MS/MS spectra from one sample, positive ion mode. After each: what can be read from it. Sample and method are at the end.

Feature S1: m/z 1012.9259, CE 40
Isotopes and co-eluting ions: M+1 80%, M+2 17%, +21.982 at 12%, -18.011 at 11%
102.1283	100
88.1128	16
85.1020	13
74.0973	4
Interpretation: Tentative composition C65H122NO6+. (p = 0.88). RT 671 s.
Peak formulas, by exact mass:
m/z 85.1020 C6H13+

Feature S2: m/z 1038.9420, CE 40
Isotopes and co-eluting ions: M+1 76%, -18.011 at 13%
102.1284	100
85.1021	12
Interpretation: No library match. Formula: undetermined. Small ions: 102.1284 C6H16N+, 85.1021 C6H13+. RT 672 s.

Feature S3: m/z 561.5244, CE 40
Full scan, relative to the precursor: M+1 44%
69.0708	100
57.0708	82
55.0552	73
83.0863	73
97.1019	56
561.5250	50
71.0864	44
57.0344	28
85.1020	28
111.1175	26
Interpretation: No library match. Formula: undetermined. Small ions: 111.1175 C8H15+, 97.1019 C7H13+, 85.1020 C6H13+, 83.0863 C6H11+, 71.0864 C5H11+, 69.0708 C5H9+. RT 672 s.

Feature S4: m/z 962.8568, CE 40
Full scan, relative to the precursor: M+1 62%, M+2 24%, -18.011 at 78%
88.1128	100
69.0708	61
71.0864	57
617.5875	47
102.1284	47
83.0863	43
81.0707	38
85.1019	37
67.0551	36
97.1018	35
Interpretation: Tentative composition C63H112NO5+. (p = 0.56). RT 672 s.
Peak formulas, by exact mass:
m/z 67.0551 C5H7+
m/z 69.0708 C5H9+
m/z 71.0864 C5H11+
m/z 81.0707 C6H9+
m/z 83.0863 C6H11+
m/z 85.1019 C6H13+
m/z 97.1018 C7H13+

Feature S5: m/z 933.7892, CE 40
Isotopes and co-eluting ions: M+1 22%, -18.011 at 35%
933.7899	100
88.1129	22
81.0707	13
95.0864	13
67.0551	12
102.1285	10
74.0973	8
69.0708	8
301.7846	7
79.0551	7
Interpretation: Tentative composition C59H106NaO6+. (p = 0.76). RT 672 s.
Peak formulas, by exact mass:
m/z 67.0551 C5H7+
m/z 69.0708 C5H9+
m/z 79.0551 C6H7+
m/z 81.0707 C6H9+
m/z 95.0864 C7H11+
m/z 933.7899 C59H106NaO6+ (precursor)

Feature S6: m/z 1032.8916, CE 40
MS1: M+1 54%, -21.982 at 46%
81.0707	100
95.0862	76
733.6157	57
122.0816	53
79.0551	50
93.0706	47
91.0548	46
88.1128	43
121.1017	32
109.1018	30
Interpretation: Tentative composition C67H118NO6+. (p = 0.89). RT 672 s.
Peak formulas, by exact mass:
m/z 79.0551 C6H7+
m/z 81.0707 C6H9+
m/z 91.0548 C7H7+
m/z 93.0706 C7H9+
m/z 95.0862 C7H11+
m/z 109.1018 C8H13+
m/z 121.1017 C9H13+
m/z 733.6157 C49H81O4+

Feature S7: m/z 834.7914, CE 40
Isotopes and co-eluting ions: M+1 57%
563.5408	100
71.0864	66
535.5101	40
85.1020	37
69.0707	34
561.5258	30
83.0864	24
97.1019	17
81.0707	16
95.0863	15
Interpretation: Ion formula C53H104NO5+; adduct and structure open. (p = 0.99). RT 672 s.
Peak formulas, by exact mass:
m/z 69.0707 C5H9+
m/z 71.0864 C5H11+
m/z 81.0707 C6H9+
m/z 83.0864 C6H11+
m/z 85.1020 C6H13+
m/z 95.0863 C7H11+
m/z 97.1019 C7H13+
m/z 535.5101 C35H67O3+
m/z 561.5258 C37H69O3+

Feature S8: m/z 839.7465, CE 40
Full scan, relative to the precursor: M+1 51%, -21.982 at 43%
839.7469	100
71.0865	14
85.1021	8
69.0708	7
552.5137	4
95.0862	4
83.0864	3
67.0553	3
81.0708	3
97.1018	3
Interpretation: Tentative composition C53H100NaO5+. RT 673 s.
Peak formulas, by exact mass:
m/z 67.0553 C5H7+
m/z 69.0708 C5H9+
m/z 71.0865 C5H11+
m/z 81.0708 C6H9+
m/z 83.0864 C6H11+
m/z 85.1021 C6H13+
m/z 95.0862 C7H11+
m/z 97.1018 C7H13+
m/z 839.7469 C53H100NaO5+ (precursor)

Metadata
Organism: Homo sapiens
MS platform: Thermo Q Exactive HF hybrid Orbitrap
Material: A549 cells
Treatment: mock infection (DMEM only)
Time: 4 days
Strain: A549
Study: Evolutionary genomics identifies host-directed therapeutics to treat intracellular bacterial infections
